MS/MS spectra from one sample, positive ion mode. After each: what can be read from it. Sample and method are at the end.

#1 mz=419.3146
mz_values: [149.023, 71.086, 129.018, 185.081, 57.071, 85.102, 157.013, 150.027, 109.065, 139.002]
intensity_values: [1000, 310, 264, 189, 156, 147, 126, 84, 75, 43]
Small ions: 109.065 C7H9O+, 85.102 C6H13+, 71.086 C5H11+. Observed at 19.0 min.

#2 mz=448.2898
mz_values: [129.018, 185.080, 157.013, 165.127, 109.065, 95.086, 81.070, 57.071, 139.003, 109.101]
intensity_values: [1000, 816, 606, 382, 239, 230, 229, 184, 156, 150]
Small ions: 109.101 C8H13+, 109.065 C7H9O+, 95.086 C7H11+, 81.070 C6H9+, 57.071 C4H9+. Observed at 19.0 min.

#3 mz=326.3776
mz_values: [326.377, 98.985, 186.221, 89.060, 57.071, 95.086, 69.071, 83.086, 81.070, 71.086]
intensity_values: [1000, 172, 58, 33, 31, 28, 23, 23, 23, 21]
Small ions: 95.086 C7H11+, 89.060 C4H9O2+, 83.086 C6H11+, 81.070 C6H9+, 71.086 C5H11+, 69.071 C5H9+. Observed at 19.0 min.

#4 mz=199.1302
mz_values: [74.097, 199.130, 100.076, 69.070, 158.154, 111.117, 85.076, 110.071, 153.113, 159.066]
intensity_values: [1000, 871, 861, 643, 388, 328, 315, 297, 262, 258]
Small ions: 110.071 C5H8N3+. Observed at 19.0 min.

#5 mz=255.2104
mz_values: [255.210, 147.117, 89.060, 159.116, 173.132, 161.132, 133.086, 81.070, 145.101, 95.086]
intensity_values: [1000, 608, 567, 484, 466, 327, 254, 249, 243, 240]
Small ions: 95.086 C7H11+, 81.070 C6H9+. Observed at 19.0 min.

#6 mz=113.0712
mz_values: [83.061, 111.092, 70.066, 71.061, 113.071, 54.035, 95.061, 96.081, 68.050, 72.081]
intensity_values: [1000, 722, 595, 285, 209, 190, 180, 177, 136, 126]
Small ions: 95.061 C5H7N2+, 83.061 C4H7N2+, 71.061 C3H7N2+, 70.066 C4H8N+, 68.050 C4H6N+. Observed at 19.0 min.

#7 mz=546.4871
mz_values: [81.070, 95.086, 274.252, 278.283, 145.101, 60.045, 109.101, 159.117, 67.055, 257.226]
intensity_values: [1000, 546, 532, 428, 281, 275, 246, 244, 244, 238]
Small ions: 109.101 C8H13+, 95.086 C7H11+, 81.070 C6H9+, 67.055 C5H7+, 60.045 C2H6NO+. Observed at 19.0 min.

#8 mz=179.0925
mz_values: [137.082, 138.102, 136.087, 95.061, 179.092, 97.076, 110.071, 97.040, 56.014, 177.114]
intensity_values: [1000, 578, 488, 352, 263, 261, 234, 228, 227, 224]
Small ions: 110.071 C5H8N3+, 97.076 C5H9N2+, 97.040 C4H5N2O+, 95.061 C5H7N2+. Observed at 19.0 min.

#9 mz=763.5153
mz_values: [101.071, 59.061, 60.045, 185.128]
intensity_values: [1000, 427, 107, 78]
Small ions: 101.071 C4H9N2O+, 60.045 C2H6NO+, 59.061 C2H7N2+. Observed at 19.0 min.

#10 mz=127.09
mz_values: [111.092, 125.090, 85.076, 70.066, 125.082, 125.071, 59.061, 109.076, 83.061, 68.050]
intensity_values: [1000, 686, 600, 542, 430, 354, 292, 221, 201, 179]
Unassigned. Observed at 19.0 min.

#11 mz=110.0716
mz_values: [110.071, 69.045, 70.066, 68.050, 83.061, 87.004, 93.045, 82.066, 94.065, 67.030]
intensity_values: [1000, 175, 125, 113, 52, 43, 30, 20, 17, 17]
Small ions: 93.045 C5H5N2+, 83.061 C4H7N2+, 82.066 C5H8N+, 69.045 C3H5N2+, 68.050 C4H6N+, 67.030 C3H3N2+. Observed at 19.0 min.

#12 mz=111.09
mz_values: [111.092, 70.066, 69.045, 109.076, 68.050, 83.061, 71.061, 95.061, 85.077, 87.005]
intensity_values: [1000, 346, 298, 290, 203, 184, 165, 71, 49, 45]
Small ions: 109.076 C6H9N2+. Observed at 19.0 min.

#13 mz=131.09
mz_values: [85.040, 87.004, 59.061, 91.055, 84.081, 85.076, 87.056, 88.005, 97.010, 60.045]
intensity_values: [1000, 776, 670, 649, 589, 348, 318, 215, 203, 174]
Not annotated. Observed at 19.0 min.

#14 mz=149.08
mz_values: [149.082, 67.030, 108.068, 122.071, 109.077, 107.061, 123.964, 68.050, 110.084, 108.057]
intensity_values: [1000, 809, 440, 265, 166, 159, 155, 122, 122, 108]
Small ions: 68.050 C4H6N+, 67.030 C3H3N2+. Observed at 19.1 min.

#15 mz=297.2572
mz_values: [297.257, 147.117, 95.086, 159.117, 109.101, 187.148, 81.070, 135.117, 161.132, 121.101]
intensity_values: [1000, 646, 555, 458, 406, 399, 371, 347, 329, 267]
Small ions: 135.117 C10H15+, 121.101 C9H13+, 109.101 C8H13+, 95.086 C7H11+, 81.070 C6H9+. Observed at 19.1 min.

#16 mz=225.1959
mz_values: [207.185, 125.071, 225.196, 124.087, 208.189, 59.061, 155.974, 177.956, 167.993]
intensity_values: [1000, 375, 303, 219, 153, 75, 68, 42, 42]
Small ions: 125.071 C6H9N2O+, 59.061 C2H7N2+. Observed at 19.1 min.

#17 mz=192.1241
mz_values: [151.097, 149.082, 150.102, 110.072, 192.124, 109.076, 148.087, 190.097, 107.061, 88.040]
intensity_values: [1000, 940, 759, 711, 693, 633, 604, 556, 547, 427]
Small ions: 149.082 C6H13O4+, 110.072 C5H8N3+, 109.076 C6H9N2+, 107.061 C6H7N2+, 88.040 C3H6NO2+. Observed at 19.1 min.

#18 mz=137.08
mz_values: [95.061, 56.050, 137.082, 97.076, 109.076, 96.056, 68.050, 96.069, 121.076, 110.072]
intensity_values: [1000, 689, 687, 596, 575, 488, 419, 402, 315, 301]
Small ions: 68.050 C4H6N+. Observed at 19.1 min.

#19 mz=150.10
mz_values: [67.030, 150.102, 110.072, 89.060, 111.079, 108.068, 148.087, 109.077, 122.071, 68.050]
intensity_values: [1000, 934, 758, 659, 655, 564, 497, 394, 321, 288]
Small ions: 89.060 C4H9O2+, 68.050 C4H6N+. Observed at 19.1 min.

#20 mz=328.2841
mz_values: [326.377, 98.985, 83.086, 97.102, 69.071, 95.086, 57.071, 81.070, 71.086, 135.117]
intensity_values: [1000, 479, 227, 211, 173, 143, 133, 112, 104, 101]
Small ions: 97.102 C7H13+, 95.086 C7H11+, 83.086 C6H11+, 81.070 C6H9+, 71.086 C5H11+, 69.071 C5H9+. Observed at 19.1 min.

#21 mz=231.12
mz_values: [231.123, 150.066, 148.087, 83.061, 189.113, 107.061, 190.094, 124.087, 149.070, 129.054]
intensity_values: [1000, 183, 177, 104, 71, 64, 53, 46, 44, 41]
Small ions: 124.087 C6H10N3+, 107.061 C6H7N2+. Observed at 19.1 min.

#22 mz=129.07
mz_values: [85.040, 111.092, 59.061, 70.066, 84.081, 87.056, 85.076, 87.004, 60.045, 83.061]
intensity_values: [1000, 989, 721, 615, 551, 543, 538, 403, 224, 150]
No confident match or formula. Observed at 19.1 min.

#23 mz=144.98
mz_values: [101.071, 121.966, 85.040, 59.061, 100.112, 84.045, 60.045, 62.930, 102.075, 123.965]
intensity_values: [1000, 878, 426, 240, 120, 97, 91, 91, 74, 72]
No confident match or formula. Observed at 19.1 min.

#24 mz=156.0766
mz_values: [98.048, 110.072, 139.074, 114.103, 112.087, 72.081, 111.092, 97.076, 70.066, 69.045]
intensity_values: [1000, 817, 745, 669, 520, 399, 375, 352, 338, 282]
Small ions: 112.087 C5H10N3+, 110.072 C5H8N3+, 97.076 C5H9N2+, 72.081 C4H10N+, 70.066 C4H8N+, 69.045 C3H5N2+. Observed at 19.1 min.

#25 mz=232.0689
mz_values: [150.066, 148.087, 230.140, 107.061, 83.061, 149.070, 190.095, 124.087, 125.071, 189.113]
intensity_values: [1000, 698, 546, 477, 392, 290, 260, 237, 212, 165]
Small ions: 125.071 C6H9N2O+, 124.087 C6H10N3+, 107.061 C6H7N2+, 83.061 C4H7N2+. Observed at 19.1 min.

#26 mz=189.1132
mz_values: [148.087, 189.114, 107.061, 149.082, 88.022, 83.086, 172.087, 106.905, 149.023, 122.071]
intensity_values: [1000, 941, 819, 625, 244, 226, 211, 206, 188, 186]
Small ions: 149.082 C6H13O4+, 122.071 C6H8N3+, 107.061 C6H7N2+, 83.086 C6H11+. Observed at 19.1 min.

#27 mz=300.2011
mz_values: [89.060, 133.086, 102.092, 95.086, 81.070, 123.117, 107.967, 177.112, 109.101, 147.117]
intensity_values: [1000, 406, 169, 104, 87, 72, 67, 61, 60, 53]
Small ions: 123.117 C9H15+, 109.101 C8H13+, 102.092 C5H12NO+, 95.086 C7H11+, 89.060 C4H9O2+, 81.070 C6H9+. Observed at 19.1 min.

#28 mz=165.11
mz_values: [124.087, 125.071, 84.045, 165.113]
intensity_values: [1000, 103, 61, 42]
Not annotated. Observed at 19.2 min.

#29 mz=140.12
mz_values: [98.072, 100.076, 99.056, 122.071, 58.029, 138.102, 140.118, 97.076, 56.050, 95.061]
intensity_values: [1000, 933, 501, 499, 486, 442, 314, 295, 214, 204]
Small ions: 98.072 C4H8N3+, 97.076 C5H9N2+, 95.061 C5H7N2+. Observed at 19.2 min.

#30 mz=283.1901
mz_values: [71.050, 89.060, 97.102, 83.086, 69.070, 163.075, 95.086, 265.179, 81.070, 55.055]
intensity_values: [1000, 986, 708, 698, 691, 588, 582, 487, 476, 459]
Small ions: 97.102 C7H13+, 95.086 C7H11+, 89.060 C4H9O2+, 83.086 C6H11+, 81.070 C6H9+, 71.050 C4H7O+, 69.070 C5H9+. Observed at 19.2 min.

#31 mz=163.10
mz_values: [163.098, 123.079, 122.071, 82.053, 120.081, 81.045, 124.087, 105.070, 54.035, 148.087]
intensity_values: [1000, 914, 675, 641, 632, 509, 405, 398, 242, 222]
The ion at 82.053 would be the monomer if this is a proton-bound dimer. Small ions: 120.081 C8H10N+, 105.070 C8H9+, 81.045 C4H5N2+. Observed at 19.2 min.

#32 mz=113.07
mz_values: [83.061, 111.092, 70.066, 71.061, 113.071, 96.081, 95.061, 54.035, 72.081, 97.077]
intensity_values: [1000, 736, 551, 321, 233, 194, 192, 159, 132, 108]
Small ions: 97.077 C5H9N2+, 95.061 C5H7N2+, 83.061 C4H7N2+, 71.061 C3H7N2+, 70.066 C4H8N+. Observed at 19.2 min.

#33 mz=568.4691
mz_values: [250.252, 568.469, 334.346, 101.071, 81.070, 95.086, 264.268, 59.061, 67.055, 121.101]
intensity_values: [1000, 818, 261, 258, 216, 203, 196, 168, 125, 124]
Small ions: 121.101 C9H13+, 101.071 C4H9N2O+, 95.086 C7H11+, 81.070 C6H9+, 67.055 C5H7+, 59.061 C2H7N2+. Observed at 19.3 min.

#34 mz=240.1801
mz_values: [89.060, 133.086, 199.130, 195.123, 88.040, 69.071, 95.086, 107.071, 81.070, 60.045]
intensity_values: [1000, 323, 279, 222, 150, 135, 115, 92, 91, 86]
Small ions: 107.071 C4H11O3+, 95.086 C7H11+, 81.070 C6H9+, 69.071 C5H9+. Observed at 19.3 min.

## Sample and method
Source: Nostoc punctiforme
Instrument: Q Exactive
Preparation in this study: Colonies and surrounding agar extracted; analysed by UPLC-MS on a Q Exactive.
Medium: BG11 agar (with nitrogen)
Strain: ATCC 29133 (PCC 73102)
Extract: colony and surrounding agar
Genotype: pks2 knockout
Dataset: Nostoc punctiforme ATCC 29133
